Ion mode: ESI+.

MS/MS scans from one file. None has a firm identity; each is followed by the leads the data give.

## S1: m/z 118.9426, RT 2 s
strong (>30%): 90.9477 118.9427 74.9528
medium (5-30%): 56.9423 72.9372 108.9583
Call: Likely inorganic or metal-containing ion.

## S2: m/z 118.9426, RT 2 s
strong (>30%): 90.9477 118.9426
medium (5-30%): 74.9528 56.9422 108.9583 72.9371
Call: Likely inorganic or metal-containing ion.

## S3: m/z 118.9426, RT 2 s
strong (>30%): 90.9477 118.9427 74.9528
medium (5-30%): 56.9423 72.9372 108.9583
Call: Likely inorganic or metal-containing ion.

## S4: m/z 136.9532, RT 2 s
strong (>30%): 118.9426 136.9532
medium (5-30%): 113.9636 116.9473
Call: Likely inorganic or metal-containing ion.

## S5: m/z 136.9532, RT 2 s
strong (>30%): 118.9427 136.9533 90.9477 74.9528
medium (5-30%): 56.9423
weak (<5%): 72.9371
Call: Likely inorganic or metal-containing ion.

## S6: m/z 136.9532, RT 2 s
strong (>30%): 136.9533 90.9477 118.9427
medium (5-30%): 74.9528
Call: Likely iron adduct ion: FeCH5O4+. A better scan would help confirm this.

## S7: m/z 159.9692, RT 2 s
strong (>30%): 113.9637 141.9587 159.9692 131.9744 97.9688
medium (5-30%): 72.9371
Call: Likely inorganic or metal-containing ion.

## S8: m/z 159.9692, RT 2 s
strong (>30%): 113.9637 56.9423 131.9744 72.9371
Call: Likely inorganic or metal-containing ion.
